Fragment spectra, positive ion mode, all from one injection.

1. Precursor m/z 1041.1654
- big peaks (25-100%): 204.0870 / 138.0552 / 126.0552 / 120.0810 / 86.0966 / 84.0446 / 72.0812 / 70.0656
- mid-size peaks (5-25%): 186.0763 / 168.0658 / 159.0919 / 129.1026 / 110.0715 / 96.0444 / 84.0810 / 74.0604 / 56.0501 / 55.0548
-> Small ions: 168.0658 C8H10NO3+, 159.0919 C10H11N2+, 138.0552 C7H8NO2+, 129.1026 C6H13N2O+, 126.0552 C6H8NO2+, 120.0810 C8H10N+, 110.0715 C5H8N3+, 96.0444 C5H6NO+, 86.0966 C5H12N+, 84.0810 C5H10N+, 84.0446 C4H6NO+, 74.0604 C3H8NO+, 72.0812 C4H10N+, 70.0656 C4H8N+, 56.0501 C3H6N+. Often a marker: 120.0810 (phenylalanine immonium), 110.0715 (histidine immonium), 86.0966 (leucine or isoleucine immonium); isomers are possible. Elutes at 4.1 min.

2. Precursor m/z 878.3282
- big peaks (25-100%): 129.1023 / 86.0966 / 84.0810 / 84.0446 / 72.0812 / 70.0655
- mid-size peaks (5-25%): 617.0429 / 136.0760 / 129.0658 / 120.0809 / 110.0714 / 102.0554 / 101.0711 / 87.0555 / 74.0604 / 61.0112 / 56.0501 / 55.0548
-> Small ions: 136.0760 C8H10NO+, 129.1023 C6H13N2O+, 129.0658 C5H9N2O2+, 120.0809 C8H10N+, 110.0714 C5H8N3+, 102.0554 C4H8NO2+, 101.0711 C4H9N2O+, 87.0555 C3H7N2O+, 86.0966 C5H12N+, 84.0810 C5H10N+, 84.0446 C4H6NO+, 74.0604 C3H8NO+, 72.0812 C4H10N+, 70.0655 C4H8N+, 56.0501 C3H6N+. Often a marker: 120.0809 (phenylalanine immonium), 110.0714 (histidine immonium), 86.0966 (leucine or isoleucine immonium); isomers are possible. Elutes at 4.3 min.

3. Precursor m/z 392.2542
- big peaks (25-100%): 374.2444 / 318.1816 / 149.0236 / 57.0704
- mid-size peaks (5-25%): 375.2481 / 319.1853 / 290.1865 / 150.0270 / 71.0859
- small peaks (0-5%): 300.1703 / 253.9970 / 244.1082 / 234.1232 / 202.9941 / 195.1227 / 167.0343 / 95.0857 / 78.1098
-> C21H34N3O4+; most likely C21H33N3O4 as [M+H]+. No structure assigned. Elutes at 4.4 min.
Candidates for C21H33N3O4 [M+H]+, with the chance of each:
  CC(C)(C)C(=O)Nc1cc(NC(=O)C(C)(C)C)c(O)c(NC(=O)C(C)(C)C)c1 (in silico) (0.19)
  something else (0.81)
Assigned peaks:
  374.2444: C21H32N3O3+
  318.1816: C17H24N3O3+
  290.1865: C16H24N3O2+
  234.1232: C12H16N3O2+
  167.0343: C8H7O4+
  149.0236: C8H5O3+
  71.0859: C5H11+
  57.0704: C4H9+

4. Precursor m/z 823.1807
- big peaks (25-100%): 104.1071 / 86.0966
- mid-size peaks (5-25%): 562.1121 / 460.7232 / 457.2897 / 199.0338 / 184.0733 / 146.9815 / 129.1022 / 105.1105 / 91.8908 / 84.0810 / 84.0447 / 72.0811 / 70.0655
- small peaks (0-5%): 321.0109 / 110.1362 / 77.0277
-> Small ions: 129.1022 C6H13N2O+, 104.1071 C5H14NO+, 86.0966 C5H12N+, 84.0810 C5H10N+, 84.0447 C4H6NO+, 72.0811 C4H10N+, 70.0655 C4H8N+. Often a marker: 104.1071 (choline), 70.0655 (proline immonium); isomers are possible. Elutes at 4.9 min.

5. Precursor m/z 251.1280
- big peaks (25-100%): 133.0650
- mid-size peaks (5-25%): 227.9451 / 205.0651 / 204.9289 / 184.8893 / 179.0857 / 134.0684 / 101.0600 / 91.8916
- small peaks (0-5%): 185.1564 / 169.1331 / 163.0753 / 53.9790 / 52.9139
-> C14H19O4+; most likely C14H18O4 as [M+H]+. No structure assigned. Elutes at 5.3 min.
Candidates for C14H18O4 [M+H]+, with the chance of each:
  Cinoxate, CCOCCOC(=O)C=Cc1ccc(OC)cc1 (0.38)
  something else (0.62)
Assigned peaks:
  179.0857: C14H11+
  133.0650: C9H9O+
  101.0600: C5H9O2+

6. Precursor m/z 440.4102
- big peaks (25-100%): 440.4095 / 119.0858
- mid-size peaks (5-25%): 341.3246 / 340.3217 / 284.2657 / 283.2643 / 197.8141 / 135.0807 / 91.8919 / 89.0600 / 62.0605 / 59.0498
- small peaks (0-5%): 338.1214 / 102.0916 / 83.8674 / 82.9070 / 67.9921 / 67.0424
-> C27H54NO3+; most likely C27H53NO3 as [M+H]+. No structure assigned. This scan alone may not settle the call. Elutes at 5.5 min.
Candidates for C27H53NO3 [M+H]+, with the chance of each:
  CCCCCCCCCCCCCCCC(=O)OCCN1C(C)(C)CC(O)CC1(C)C (in silico) (0.18)
  something else (0.82)
Assigned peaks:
  440.4095: C27H54NO3+ (precursor)
  340.3217: C21H42NO2+
  283.2643: C18H35O2+
  135.0807: C9H11O+
  119.0858: C9H11+
  102.0916: C5H12NO+
  62.0605: C2H8NO+
  59.0498: C3H7O+

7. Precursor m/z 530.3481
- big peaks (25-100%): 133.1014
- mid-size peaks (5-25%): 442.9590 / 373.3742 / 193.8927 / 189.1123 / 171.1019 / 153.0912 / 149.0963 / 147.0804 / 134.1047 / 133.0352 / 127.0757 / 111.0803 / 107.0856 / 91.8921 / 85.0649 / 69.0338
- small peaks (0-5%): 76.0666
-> C31H48NO6+; most likely C31H44O6 as [M+NH4]+. No structure assigned. Class: Benzene and substituted derivatives. Elutes at 6.1 min.
Assigned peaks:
  189.1123: C9H17O4+
  171.1019: C9H15O3+
  153.0912: C9H13O2+
  149.0963: C10H13O+
  147.0804: C10H11O+
  133.1014: C10H13+
  127.0757: C7H11O2+
  111.0803: C7H11O+
  107.0856: C8H11+
  85.0649: C5H9O+
  69.0338: C4H5O+

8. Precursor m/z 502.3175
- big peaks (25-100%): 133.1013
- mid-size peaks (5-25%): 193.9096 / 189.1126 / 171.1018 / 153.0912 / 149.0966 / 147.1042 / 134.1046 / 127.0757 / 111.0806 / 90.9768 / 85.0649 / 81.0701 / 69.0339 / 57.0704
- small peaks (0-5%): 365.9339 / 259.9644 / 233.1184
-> [M+NH4]+ of C29H40O6, probably CCCc1ccc(C2OC(C(O)CO)C3OC(c4ccc(CCC)cc4)OC(CCC)C3O2)cc1. Class: Benzene and substituted derivatives. Elutes at 6.1 min.
Candidates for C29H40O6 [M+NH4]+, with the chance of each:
  CCCc1ccc(C2OC(C(O)CO)C3OC(c4ccc(CCC)cc4)OC(CCC)C3O2)cc1 (0.77)
  something else (0.23)
Assigned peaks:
  233.1184: C14H17O3+
  189.1126: C9H17O4+
  171.1018: C9H15O3+
  153.0912: C9H13O2+
  149.0966: C10H13O+
  133.1013: C10H13+
  127.0757: C7H11O2+
  111.0806: C7H11O+
  85.0649: C5H9O+
  81.0701: C6H9+
  69.0339: C4H5O+
  57.0704: C4H9+

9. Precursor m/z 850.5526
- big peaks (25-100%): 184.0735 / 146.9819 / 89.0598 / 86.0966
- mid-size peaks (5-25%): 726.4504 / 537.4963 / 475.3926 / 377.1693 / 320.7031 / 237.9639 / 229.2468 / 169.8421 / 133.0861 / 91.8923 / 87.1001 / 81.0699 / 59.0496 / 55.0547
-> Small ions: 133.0861 C6H13O3+, 89.0598 C4H9O2+, 86.0966 C5H12N+, 81.0699 C6H9+, 59.0496 C3H7O+, 55.0547 C4H7+. Often a marker: 89.0598 (polyethylene glycol unit); isomers are possible. Elutes at 6.6 min.

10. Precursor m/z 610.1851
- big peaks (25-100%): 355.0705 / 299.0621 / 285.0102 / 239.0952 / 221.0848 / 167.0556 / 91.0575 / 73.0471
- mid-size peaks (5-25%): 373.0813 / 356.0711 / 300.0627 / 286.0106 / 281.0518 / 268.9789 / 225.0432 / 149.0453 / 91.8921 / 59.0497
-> Reads as siloxane background ion. Elutes at 6.7 min.

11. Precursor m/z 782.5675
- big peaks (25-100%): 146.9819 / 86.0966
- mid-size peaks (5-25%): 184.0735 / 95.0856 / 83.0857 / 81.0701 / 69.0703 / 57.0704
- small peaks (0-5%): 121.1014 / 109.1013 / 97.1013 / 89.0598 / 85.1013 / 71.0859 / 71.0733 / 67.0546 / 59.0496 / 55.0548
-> Best ion formula, uncertain: C42H82NNaO8P+. Class: Glycerophospholipids. Elutes at 6.8 min.
Assigned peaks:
  146.9819: C2H5NaO4P+
  109.1013: C8H13+
  95.0856: C7H11+
  86.0966: C5H12N+
  83.0857: C6H11+
  81.0701: C6H9+
  71.0859: C5H11+
  69.0703: C5H9+
  67.0546: C5H7+
  57.0704: C4H9+

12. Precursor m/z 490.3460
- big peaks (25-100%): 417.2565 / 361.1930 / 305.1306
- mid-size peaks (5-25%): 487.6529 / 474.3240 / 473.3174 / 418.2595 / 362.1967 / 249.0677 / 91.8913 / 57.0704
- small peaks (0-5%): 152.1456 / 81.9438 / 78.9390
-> Best ion formula, uncertain: C29H49NO3P+. Another ion of the same compound would help confirm this. Elutes at 7.3 min.
Assigned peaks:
  473.3174: C29H46O3P+
  417.2565: C25H38O3P+
  361.1930: C21H30O3P+
  305.1306: C17H22O3P+
  249.0677: C13H14O3P+
  57.0704: C4H9+

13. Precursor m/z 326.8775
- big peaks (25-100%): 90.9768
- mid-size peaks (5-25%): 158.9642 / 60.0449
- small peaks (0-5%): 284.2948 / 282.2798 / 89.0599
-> Reads as inorganic or metal-containing ion. Elutes at 7.3 min.

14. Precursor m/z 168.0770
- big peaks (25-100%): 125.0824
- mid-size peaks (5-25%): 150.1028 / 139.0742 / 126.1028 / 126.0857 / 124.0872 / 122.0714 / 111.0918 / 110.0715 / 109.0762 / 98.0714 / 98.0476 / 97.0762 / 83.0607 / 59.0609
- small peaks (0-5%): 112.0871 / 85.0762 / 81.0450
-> Best ion formula, uncertain: C7H10N3O2+. Some main peaks are unassigned, so the spectrum may be mixed. Elutes at 7.8 min.

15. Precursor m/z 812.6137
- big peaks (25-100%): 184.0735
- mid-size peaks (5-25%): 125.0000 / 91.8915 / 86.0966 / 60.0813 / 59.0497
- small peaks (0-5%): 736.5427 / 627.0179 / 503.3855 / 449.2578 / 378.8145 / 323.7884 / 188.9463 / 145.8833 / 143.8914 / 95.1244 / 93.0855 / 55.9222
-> Small ions: 86.0966 C5H12N+, 60.0813 C3H10N+, 59.0497 C3H7O+. Elutes at 8.0 min.

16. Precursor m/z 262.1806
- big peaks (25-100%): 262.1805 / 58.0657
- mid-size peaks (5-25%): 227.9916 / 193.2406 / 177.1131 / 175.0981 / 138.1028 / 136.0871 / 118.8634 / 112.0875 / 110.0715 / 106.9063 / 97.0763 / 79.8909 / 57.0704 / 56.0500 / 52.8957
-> Best ion formula, uncertain: C16H24NO2+. Elutes at 8.0 min.

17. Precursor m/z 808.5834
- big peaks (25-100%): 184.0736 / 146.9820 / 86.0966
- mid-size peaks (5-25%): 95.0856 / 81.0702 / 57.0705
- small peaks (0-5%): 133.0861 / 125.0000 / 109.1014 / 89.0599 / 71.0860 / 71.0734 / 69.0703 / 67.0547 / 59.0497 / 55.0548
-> Best ion formula, uncertain: C44H84NNaO8P+. Class: Glycerophospholipids. Elutes at 8.2 min.
Assigned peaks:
  146.9820: C2H5NaO4P+
  109.1014: C8H13+
  95.0856: C7H11+
  86.0966: C5H12N+
  81.0702: C6H9+
  67.0547: C5H7+
  57.0705: C4H9+

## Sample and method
Organism: Mus musculus
Acquired on: Q Exactive
Sample: material: serum; method: C18 positive mode DDA Q Exactive
Project: Maternal Infant Mouse Antibiotics
Repository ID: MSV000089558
